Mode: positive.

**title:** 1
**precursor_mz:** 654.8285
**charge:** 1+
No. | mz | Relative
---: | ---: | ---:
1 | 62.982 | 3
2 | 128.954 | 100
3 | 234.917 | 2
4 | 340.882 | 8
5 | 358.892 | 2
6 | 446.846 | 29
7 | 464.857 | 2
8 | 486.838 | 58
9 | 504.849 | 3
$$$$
Reads as inorganic or metal-containing ion. (p = 0.80). It comes off at 1492 s. CE 35.

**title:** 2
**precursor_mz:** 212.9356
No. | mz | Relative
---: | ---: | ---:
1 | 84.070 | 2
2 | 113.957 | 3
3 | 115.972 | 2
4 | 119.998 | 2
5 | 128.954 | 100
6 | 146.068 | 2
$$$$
Reads as inorganic or metal-containing ion. (p = 0.65). It comes off at 1472 s. CE 35.

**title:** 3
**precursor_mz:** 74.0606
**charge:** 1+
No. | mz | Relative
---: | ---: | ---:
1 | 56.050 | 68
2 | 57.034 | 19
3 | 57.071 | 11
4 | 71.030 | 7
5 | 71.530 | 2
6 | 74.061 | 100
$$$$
Ion formula probably C3H8NO+. (p = 0.89). It comes off at 1478 s. CE 35.
Candidates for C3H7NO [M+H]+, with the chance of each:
  2-aminoprop-2-en-1-ol, C=C(N)CO 0.15
  N-Methylacetamide, CNC(C)=O 0.11
  Propanamide, CCC(N)=O 0.09
  3-aminoprop-2-en-1-ol, NC=CCO 0.08
  Aminoacetone, CC(=O)CN 0.07
  other 0.50
Peak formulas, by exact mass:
  56.050 C3H6N+ loss of H2O
  57.034 C3H5O+ loss of NH3
  74.061 C3H8NO+ precursor

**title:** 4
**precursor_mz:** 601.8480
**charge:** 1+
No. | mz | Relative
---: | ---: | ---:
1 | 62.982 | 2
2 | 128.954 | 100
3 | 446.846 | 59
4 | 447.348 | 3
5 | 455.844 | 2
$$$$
Reads as inorganic or metal-containing ion. (p = 0.80). It comes off at 1475 s. CE 35.

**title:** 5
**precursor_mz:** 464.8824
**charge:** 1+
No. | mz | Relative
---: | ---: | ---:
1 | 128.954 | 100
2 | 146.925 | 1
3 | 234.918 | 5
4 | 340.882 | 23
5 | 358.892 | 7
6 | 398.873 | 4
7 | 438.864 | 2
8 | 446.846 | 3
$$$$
Reads as inorganic or metal-containing ion. (p = 0.80). It comes off at 1483 s. CE 35.

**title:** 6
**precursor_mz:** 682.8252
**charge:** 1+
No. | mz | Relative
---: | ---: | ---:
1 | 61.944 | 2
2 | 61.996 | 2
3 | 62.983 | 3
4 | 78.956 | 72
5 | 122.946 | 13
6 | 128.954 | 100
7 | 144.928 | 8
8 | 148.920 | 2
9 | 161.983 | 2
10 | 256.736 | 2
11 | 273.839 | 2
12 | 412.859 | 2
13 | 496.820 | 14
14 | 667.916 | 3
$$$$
Reads as inorganic or metal-containing ion. (p = 0.80). It comes off at 1481 s. CE 35.

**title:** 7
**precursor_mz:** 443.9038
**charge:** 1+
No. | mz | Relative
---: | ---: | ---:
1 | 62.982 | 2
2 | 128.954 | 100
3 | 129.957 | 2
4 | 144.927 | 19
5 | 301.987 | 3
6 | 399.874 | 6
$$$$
Reads as inorganic or metal-containing ion. (p = 0.80). It comes off at 1477 s. CE 35.

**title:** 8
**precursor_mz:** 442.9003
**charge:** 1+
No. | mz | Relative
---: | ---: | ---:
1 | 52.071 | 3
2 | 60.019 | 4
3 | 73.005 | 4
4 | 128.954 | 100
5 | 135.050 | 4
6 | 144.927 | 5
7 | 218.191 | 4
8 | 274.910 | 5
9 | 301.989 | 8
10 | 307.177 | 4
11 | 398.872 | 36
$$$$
Reads as inorganic or metal-containing ion. This scan alone may not settle the call. (p = 0.78). It comes off at 1473 s. CE 35.

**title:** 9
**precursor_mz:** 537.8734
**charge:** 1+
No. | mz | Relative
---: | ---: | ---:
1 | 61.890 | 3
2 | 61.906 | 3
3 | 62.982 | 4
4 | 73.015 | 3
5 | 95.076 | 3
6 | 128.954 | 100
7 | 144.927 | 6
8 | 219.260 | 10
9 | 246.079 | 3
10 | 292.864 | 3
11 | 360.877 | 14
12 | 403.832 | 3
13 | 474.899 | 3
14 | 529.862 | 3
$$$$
Reads as inorganic or metal-containing ion. (p = 0.80). It comes off at 1491 s. CE 35.

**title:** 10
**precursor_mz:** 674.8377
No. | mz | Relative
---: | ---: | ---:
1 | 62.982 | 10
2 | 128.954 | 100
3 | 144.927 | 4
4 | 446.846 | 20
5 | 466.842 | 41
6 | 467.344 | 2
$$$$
Reads as inorganic or metal-containing ion. (p = 0.80). It comes off at 1468 s. CE 35.

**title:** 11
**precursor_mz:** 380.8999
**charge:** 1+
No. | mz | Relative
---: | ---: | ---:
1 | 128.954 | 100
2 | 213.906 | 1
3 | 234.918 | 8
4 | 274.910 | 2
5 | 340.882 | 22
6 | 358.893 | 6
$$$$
Reads as inorganic or metal-containing ion. (p = 0.80). It comes off at 1486 s. CE 35.

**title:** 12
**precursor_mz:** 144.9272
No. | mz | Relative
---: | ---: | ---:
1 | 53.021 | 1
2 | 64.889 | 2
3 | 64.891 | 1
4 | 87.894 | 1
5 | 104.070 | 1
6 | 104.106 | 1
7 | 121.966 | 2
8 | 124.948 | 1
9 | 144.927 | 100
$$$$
Reads as inorganic or metal-containing ion. (p = 0.65). It comes off at 1467 s. CE 35.

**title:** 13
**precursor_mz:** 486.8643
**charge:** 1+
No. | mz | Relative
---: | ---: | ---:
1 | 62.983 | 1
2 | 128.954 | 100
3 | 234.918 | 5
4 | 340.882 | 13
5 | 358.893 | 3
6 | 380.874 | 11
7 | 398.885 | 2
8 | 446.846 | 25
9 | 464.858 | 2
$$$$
Reads as inorganic or metal-containing ion. (p = 0.80). It comes off at 1490 s. CE 35.

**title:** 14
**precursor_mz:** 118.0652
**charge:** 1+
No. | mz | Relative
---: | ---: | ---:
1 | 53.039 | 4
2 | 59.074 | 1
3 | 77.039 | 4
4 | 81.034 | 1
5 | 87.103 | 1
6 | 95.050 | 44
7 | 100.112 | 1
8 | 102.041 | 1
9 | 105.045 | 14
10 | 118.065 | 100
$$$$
Ion formula probably C8H8N+. It comes off at 1475 s. CE 35.

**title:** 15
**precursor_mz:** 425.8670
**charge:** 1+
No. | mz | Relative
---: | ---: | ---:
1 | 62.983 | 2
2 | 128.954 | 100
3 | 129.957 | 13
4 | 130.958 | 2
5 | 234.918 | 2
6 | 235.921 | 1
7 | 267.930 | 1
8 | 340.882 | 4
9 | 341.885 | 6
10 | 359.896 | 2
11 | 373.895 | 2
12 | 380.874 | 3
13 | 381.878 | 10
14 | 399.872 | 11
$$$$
Reads as inorganic or metal-containing ion. (p = 0.80). It comes off at 1471 s. CE 35.

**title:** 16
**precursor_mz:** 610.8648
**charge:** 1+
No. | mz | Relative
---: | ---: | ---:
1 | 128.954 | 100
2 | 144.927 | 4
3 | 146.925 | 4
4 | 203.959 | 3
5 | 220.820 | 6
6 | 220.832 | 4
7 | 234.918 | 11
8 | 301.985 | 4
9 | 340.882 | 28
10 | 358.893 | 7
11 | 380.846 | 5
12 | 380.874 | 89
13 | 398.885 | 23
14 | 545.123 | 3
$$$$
Reads as inorganic or metal-containing ion. (p = 0.80). It comes off at 1494 s. CE 35.

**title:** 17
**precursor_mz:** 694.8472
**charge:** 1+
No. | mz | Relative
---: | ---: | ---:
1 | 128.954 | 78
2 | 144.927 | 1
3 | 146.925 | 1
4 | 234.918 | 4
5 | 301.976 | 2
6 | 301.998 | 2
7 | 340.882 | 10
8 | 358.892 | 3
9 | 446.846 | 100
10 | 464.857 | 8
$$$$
Reads as inorganic or metal-containing ion. (p = 0.80). It comes off at 1490 s. CE 35.

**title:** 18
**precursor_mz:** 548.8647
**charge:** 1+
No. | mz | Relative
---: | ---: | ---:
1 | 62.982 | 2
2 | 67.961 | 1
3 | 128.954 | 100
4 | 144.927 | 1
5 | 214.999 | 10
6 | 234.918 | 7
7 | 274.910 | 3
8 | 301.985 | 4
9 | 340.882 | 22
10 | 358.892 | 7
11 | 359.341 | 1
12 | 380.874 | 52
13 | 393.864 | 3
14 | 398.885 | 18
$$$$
Reads as inorganic or metal-containing ion. (p = 0.80). It comes off at 1494 s. CE 35.

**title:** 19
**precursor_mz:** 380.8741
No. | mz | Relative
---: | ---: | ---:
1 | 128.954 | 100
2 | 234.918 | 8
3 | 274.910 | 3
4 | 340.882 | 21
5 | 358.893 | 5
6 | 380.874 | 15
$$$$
Reads as inorganic or metal-containing ion. (p = 0.80) The spectrum may be mixed. It comes off at 1492 s. CE 35.

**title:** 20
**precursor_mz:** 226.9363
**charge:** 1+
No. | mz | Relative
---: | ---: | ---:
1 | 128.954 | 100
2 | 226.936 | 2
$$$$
Reads as inorganic or metal-containing ion. This scan alone may not settle the call. (p = 0.78). It comes off at 1484 s. CE 35.

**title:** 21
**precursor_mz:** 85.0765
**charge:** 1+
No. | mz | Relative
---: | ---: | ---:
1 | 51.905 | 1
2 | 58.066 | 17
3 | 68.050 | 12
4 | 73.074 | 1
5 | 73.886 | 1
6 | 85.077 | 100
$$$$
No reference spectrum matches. No confident formula. Mass differences fit NH3 to 68.050, HCN to 58.066. It comes off at 1468 s. CE 35.

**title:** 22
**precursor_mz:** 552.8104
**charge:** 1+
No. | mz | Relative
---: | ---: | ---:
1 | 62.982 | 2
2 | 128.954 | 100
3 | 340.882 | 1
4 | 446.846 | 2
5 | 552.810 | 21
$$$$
Reads as inorganic or metal-containing ion. (p = 0.80). It comes off at 1491 s. CE 35.

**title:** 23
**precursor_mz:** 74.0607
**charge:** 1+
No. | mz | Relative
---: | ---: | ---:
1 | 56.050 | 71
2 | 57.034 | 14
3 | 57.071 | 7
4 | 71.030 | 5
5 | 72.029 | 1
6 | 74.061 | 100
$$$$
Ion formula probably C3H8NO+. (p = 0.89). It comes off at 1489 s. CE 35.
Candidates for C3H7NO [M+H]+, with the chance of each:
  2-aminoprop-2-en-1-ol, C=C(N)CO 0.15
  N-Methylacetamide, CNC(C)=O 0.11
  Propanamide, CCC(N)=O 0.09
  3-aminoprop-2-en-1-ol, NC=CCO 0.08
  Aminoacetone, CC(=O)CN 0.07
  other 0.50
Peak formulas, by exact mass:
  56.050 C3H6N+ loss of H2O
  57.034 C3H5O+ loss of NH3
  74.061 C3H8NO+ precursor

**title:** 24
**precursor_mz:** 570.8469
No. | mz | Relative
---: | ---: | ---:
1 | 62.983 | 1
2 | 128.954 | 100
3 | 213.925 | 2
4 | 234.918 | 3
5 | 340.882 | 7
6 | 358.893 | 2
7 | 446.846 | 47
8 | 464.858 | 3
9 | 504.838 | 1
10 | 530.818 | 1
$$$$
Reads as inorganic or metal-containing ion. (p = 0.80). It comes off at 1492 s. CE 35.

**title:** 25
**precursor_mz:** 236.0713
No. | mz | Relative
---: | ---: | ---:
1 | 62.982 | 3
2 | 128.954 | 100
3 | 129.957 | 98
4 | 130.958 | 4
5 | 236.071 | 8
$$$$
Reads as inorganic or metal-containing ion. (p = 0.80). It comes off at 1490 s. CE 35.

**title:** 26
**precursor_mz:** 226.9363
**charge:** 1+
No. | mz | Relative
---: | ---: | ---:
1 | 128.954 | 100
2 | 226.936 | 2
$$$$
Reads as inorganic or metal-containing ion. This scan alone may not settle the call. (p = 0.78). It comes off at 1474 s. CE 35.

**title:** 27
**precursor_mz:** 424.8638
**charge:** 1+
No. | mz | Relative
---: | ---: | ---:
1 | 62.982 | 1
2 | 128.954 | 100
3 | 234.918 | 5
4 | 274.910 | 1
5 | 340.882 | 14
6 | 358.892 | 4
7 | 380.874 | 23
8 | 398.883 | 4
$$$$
Reads as inorganic or metal-containing ion. (p = 0.80). It comes off at 1482 s. CE 35.

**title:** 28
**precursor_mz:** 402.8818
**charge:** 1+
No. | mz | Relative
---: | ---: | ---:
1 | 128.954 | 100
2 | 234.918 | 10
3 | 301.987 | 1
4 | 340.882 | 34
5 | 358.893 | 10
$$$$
Reads as inorganic or metal-containing ion. (p = 0.80). It comes off at 1494 s. CE 35.

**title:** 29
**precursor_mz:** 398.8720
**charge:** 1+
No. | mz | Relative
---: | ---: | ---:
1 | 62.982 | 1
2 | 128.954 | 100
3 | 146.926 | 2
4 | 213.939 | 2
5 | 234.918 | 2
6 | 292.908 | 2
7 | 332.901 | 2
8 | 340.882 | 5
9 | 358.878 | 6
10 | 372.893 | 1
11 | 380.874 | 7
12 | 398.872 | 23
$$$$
Reads as inorganic or metal-containing ion. (p = 0.80). It comes off at 1469 s. CE 35.

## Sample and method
Instrument: Q Exactive
Preparation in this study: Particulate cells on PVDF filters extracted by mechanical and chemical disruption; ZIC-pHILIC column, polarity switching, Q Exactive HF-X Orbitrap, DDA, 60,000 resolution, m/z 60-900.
Sample: material: marine particulate matter on filter; setting: Puget Sound seawater, 8 m depth, summer; treatment: 13C7,15N-labelled homarine; dose: 90 nM; time: 96 hours; latitude and longitude as deposited: 48.15 N, 123.01 W; method: HILIC positive mode DDA
Data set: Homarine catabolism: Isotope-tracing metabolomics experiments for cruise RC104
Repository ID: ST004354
